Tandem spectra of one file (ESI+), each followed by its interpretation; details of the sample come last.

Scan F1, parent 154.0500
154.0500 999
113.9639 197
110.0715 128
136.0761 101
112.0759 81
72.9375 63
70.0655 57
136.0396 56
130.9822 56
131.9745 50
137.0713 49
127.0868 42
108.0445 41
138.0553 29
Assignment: C7H8NO3+; most likely C7H7NO3 as [M+H]+. No structure assigned. It comes off at 0.4 min.

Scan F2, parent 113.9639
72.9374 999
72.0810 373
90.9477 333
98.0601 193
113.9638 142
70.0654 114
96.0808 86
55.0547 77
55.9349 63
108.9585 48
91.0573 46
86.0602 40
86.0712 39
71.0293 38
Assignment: Reads as iron adduct ion (FeC2H4NO+). This scan alone may not settle the call. (p = 0.95). It comes off at 0.6 min.

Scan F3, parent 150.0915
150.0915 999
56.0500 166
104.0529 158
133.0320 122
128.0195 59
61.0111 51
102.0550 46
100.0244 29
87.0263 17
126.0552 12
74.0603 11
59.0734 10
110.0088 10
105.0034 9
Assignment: Best ion formula, uncertain: C9H12NO+. The call may need more than this one scan. It comes off at 0.4 min.

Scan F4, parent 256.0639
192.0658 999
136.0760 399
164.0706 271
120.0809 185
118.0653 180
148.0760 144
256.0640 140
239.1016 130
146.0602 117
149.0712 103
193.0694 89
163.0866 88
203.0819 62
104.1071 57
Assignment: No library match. Tentative formulas, best first: C11H14NO4S+ 0.63. If right, neutral C11H13NO4S, [M+H]+. Assuming C11H14NO4S+: assigned ions: 192.0658 C10H10NO3+, 164.0706 C9H10NO2+, 148.0760 C9H10NO+, 146.0602 C9H8NO+, 136.0760 C8H10NO+, 120.0809 C8H10N+, 118.0653 C8H8N+. It comes off at 0.5 min.

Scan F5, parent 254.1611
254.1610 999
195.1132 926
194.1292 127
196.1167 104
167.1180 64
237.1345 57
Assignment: Tentatively Verpacamide A, NC(N)=NCCCC1NC(=O)C2CCCN2C1=O or a related isomer (C11H19N5O2, [M+H]+). (p = 0.60). It comes off at 0.4 min.
Assigned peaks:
  167.1180: C9H15N2O+ loss of C2H5N3O
  194.1292: C10H16N3O+ loss of CH4N2O
  195.1132: C10H15N2O2+ loss of CH5N3
  237.1345: C11H17N4O2+ loss of NH3
  254.1610: precursor
Ranked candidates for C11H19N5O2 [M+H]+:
  Verpacamide A, NC(N)=NCCCC1NC(=O)C2CCCN2C1=O, p=60%
  none of these, p=40%

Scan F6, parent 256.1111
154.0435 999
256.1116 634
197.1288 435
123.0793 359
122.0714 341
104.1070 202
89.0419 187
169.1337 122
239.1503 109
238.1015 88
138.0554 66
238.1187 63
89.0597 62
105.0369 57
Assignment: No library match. Tentative formulas, best first: C11H18N3O2S+ 0.73. If right, neutral C11H17N3O2S, [M+H]+. Assuming C11H18N3O2S+: assigned ions: 238.1015 C11H16N3OS+, 197.1288 C10H17N2O2+, 169.1337 C9H17N2O+, 154.0435 C6H8N3S+, 138.0554 C7H8NO2+, 122.0714 C6H8N3+, 105.0369 C4H9OS+, 104.1070 C5H14NO+, 89.0419 C4H9S+. It comes off at 0.5 min.

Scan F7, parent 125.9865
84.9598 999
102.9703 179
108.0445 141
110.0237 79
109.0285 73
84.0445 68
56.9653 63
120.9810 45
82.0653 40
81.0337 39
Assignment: Reads as calcium adduct ion (CaC3H4NO2+). (p = 0.65). It comes off at 0.5 min.

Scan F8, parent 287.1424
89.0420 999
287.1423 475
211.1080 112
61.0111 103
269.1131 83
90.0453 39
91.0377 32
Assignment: Best ion formula, uncertain: C13H23N2O3S+. (p = 0.66). It comes off at 0.4 min.
Assigned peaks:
  61.0111: C2H5S+
  89.0420: C4H9S+
  211.1080: C10H15N2O3+ loss of C3H8S
  287.1423: precursor

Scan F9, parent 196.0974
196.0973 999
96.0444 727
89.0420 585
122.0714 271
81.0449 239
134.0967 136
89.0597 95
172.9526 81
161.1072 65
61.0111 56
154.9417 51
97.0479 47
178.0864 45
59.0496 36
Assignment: Best ion formula, uncertain: C10H14NO3+. It comes off at 0.6 min.

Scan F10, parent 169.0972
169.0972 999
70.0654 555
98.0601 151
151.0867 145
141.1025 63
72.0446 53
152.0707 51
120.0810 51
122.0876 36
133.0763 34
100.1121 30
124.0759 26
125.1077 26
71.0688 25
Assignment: [M+H]+ of C8H12N2O2; best candidate, uncertain: Cyclo(-Ala-Pro), CC1N=C(O)C2CCCN2C1=O. Class: Carboxylic acids and derivatives. (p = 0.68). It comes off at 0.5 min.
Assigned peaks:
  70.0654: C4H8N+ loss of C4H5NO2
  72.0446: C3H6NO+ loss of C5H7NO
  98.0601: C5H8NO+ loss of C3H5NO
  124.0759: C7H10NO+ loss of CH3NO
  125.1077: C7H13N2+ loss of CO2
  133.0763: C8H9N2+ loss of 2 H2O
  141.1025: C7H13N2O+ loss of CO
  151.0867: C8H11N2O+ loss of H2O
  152.0707: C8H10NO2+ loss of NH3
  169.0972: precursor
Ranked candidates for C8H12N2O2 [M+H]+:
  Cyclo(-Ala-Pro), CC1N=C(O)C2CCCN2C1=O, p=68%
  none of these, p=32%

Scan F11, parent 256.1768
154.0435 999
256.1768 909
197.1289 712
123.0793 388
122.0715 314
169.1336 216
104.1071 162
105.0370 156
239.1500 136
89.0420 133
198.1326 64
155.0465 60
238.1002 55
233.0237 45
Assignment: Best ion formula, uncertain: C11H22N5O2+. This scan alone may not settle the call. (p = 0.79). It comes off at 0.4 min.
Assigned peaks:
  104.1071: C5H14NO+
  122.0715: C6H8N3+
  123.0793: C6H9N3+•
  169.1336: C9H17N2O+ loss of C2H5N3O
  197.1289: C10H17N2O2+ loss of CH5N3
  239.1500: C11H19N4O2+ loss of NH3
  256.1768: precursor

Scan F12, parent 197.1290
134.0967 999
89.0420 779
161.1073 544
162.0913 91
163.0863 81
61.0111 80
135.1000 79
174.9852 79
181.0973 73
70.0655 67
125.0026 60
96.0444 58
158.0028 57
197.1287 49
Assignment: Best ion formula, uncertain: C10H17N2O2+. (p = 0.82). It comes off at 0.6 min.
Assigned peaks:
  70.0655: C4H8N+
  96.0444: C5H6NO+
  134.0967: C9H12N+ loss of CH5NO2
  161.1073: C10H13N2+ loss of 2 H2O
  162.0913: C10H12NO+ loss of H2O + NH3
  163.0863: C9H11N2O+ loss of CH6O
  181.0973: C9H13N2O2+ loss of CH4
  197.1287: precursor
Ranked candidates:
  fusaric acid, CCCCc1ccc(C(=O)O)nc1 as [M+NH4]+, p=8%
  Amyclenomycin, NC1C=CC(CCC(N)C(=O)O)C=C1 as [M+H]+, p=5%
  none of these, p=87%

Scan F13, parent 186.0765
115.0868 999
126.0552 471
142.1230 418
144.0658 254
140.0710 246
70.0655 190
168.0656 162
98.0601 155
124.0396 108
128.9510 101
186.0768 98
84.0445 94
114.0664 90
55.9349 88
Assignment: Ion formula C8H12NO4+; adduct and structure open. (p = 0.92). It comes off at 0.4 min.
Assigned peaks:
  70.0655: C4H8N+
  84.0445: C4H6NO+
  98.0601: C5H8NO+ loss of C3H4O3
  124.0396: C6H6NO2+ loss of C2H6O2
  126.0552: C6H8NO2+ loss of C2H4O2
  140.0710: C7H10NO2+ loss of CH2O2
  144.0658: C6H10NO3+ loss of C2H2O
  168.0656: C8H10NO3+ loss of H2O
  186.0768: precursor

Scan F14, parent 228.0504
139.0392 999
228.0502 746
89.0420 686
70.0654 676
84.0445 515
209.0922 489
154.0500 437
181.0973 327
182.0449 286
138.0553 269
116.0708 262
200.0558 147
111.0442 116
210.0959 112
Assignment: Best ion formula, uncertain: C9H10NO6+. (p = 0.76). It comes off at 0.6 min.
Assigned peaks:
  84.0445: C4H6NO+
  111.0442: C6H7O2+
  138.0553: C7H8NO2+ loss of C2H2O4
  139.0392: C7H7O3+ loss of C2H3NO3
  154.0500: C7H8NO3+ loss of C2H2O3
  182.0449: C8H8NO4+ loss of CH2O2
  200.0558: C8H10NO5+ loss of CO
  228.0502: precursor

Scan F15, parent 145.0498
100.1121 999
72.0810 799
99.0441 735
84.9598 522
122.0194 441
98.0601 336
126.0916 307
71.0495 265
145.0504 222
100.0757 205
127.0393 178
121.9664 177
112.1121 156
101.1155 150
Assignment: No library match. Formula: undetermined. Neutral losses: H2O to 127.0393, CH2O2 to 99.0441, C2H2O3 to 71.0495. Small ions: 127.0393 C6H7O3+, 99.0441 C5H7O2+, 71.0495 C4H7O+. It comes off at 0.6 min.

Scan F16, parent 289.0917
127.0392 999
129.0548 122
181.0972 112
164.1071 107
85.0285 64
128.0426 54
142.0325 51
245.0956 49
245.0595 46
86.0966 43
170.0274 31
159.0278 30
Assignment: Best ion formula, uncertain: C12H17O8+. Another ion of the same compound would help confirm this. (p = 0.87). It comes off at 0.5 min.
Assigned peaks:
  85.0285: C4H5O2+
  127.0392: C6H7O3+
  129.0548: C6H9O3+

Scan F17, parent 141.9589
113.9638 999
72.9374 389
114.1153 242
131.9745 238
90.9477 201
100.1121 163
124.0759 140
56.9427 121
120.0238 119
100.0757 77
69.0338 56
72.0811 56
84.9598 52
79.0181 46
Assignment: Likely inorganic or metal-containing ion. (p = 0.80). It comes off at 0.5 min.

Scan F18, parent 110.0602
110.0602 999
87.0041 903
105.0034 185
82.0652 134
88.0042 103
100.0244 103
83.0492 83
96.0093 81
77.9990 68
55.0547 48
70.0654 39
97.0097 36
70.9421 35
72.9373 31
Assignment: Ion formula C6H8NO+; adduct and structure open. May be an in-source fragment. Much of the strong signal is not assigned to this ion. It comes off at 0.6 min.

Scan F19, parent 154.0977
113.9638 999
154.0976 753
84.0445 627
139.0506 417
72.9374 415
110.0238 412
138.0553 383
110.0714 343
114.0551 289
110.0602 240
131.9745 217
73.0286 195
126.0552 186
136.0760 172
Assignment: Best ion formula, uncertain: C7H12N3O+. Much of the strong signal is not assigned to this ion. It comes off at 0.6 min.

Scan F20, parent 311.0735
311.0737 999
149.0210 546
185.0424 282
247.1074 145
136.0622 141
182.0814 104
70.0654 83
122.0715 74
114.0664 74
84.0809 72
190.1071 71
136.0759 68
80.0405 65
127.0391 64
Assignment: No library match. Tentative formulas, best first: C10H11N6O6+ 0.23. Neutral losses: C6H10O5 to 149.0210. Small ions: 136.0759 C8H10NO+, 136.0622 C5H6N5+, 127.0391 C6H7O3+, 122.0715 C6H8N3+, 114.0664 C4H8N3O+, 84.0809 C5H10N+, 70.0654 C4H8N+. Possible markers: 136.0622 (protonated adenine), 70.0654 (proline immonium). It comes off at 0.5 min.

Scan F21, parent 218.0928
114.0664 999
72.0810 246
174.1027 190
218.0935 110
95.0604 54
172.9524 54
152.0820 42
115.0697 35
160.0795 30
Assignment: Best ion formula, uncertain: C11H12N3O2+. The call may need more than this one scan. (p = 0.82). It comes off at 0.5 min.
Assigned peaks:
  95.0604: C5H7N2+
  114.0664: C4H8N3O+
  152.0820: C7H10N3O+ loss of C4H2O
  174.1027: C10H12N3+ loss of CO2
  218.0935: precursor

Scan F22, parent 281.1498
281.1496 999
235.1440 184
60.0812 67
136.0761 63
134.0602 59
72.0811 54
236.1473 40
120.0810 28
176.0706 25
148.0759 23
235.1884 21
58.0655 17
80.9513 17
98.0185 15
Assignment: Ion formula C14H21N2O4+; adduct and structure open. Class: Carboxylic acids and derivatives. This scan alone may not settle the call. (p = 0.98). It comes off at 0.6 min.
Assigned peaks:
  58.0655: C3H8N+
  60.0812: C3H10N+
  72.0811: C4H10N+
  120.0810: C8H10N+
  134.0602: C8H8NO+
  136.0761: C8H10NO+
  148.0759: C9H10NO+
  176.0706: C10H10NO2+
  235.1440: C13H19N2O2+ loss of CH2O2
  281.1496: precursor
Ranked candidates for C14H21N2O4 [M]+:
  C[N+](C)(C)CC(=O)NC(Cc1ccc(O)cc1)C(=O)O, p=30%
  none of these, p=70%

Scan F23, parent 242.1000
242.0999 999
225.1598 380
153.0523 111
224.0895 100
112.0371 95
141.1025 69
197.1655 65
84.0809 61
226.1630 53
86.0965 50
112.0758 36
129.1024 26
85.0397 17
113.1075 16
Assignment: Ion formula C9H17NNaO5+; adduct and structure open. It comes off at 0.6 min.

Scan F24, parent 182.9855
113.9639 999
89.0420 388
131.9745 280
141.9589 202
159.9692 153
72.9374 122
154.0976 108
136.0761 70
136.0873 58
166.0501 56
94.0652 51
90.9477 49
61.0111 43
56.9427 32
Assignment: Likely inorganic or metal-containing ion. (p = 0.80). It comes off at 0.4 min.

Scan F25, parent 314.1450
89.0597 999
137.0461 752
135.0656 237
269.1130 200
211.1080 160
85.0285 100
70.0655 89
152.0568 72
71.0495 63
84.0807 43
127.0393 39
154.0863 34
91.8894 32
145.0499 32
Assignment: C11H24NO9+; most likely C11H20O9 as [M+NH4]+. No structure assigned. This scan alone may not settle the call. (p = 0.90). It comes off at 0.5 min.
Assigned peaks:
  71.0495: C4H7O+
  85.0285: C4H5O2+
  89.0597: C4H9O2+
  135.0656: C5H11O4+

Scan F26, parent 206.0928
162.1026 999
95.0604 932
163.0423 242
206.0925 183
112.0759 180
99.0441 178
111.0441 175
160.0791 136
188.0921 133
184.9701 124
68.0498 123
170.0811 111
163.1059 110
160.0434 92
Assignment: Likely 3-(1H-imidazol-5-yl)-2-pyrrol-1-ylpropanoic acid, O=C(O)C(Cc1cnc[nH]1)n1cccc1 (C10H11N3O2, [M+H]+). (p = 0.74). It comes off at 0.4 min.
Assigned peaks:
  68.0498: C4H6N+
  95.0604: C5H7N2+
  99.0441: C5H7O2+
  111.0441: C6H7O2+ loss of C4H5N3
  112.0759: C6H10NO+ loss of C4H2N2O
  162.1026: C9H12N3+ loss of CO2
  206.0925: precursor
Ranked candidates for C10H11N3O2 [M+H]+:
  3-(1H-imidazol-5-yl)-2-pyrrol-1-ylpropanoic acid, O=C(O)C(Cc1cnc[nH]1)n1cccc1, p=74%
  none of these, p=26%

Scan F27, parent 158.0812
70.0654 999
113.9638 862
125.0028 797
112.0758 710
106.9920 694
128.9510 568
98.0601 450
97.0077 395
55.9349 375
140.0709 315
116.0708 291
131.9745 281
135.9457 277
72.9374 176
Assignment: Likely N-acetylproline, CC(=O)N1CCCC1C(=O)O (C7H11NO3, [M+H]+). Much of the strong signal is not assigned to this ion. It comes off at 0.5 min.

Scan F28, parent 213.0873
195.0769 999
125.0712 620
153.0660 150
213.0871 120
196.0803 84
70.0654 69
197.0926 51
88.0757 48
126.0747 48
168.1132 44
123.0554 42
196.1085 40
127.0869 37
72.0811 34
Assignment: Tentatively O=C(O)CC1NC(=O)C2CCCN2C1=O or a related isomer (C9H12N2O4, [M+H]+). (p = 0.55). It comes off at 0.4 min.
Assigned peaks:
  70.0654: C4H8N+
  88.0757: C4H10NO+
  123.0554: C6H7N2O+ loss of C3H6O3
  125.0712: C6H9N2O+ loss of C3H4O3
  153.0660: C7H9N2O2+ loss of C2H4O2
  195.0769: C9H11N2O3+ loss of H2O
  213.0871: precursor
Ranked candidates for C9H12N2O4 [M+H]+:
  O=C(O)CC1NC(=O)C2CCCN2C1=O, p=55%
  none of these, p=45%

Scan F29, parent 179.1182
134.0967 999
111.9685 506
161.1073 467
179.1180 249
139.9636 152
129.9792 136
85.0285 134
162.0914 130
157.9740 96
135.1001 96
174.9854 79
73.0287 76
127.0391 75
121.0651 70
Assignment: Best ion formula, uncertain: C10H15N2O+. Another ion of the same compound would help confirm this. (p = 0.80). It comes off at 0.6 min.
Assigned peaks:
  121.0651: C8H9O+ loss of C2H6N2
  134.0967: C9H12N+ loss of CH3NO
  161.1073: C10H13N2+ loss of H2O
  162.0914: C10H12NO+ loss of NH3
  179.1180: precursor

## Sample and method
Sample origin: Mus musculus
Instrument: Q Exactive
This injection: blank or medium control
Material: feces
Data set: Mono-Colonized GF Reporter Mice
Keywords: Germ-free, Mouse
MassIVE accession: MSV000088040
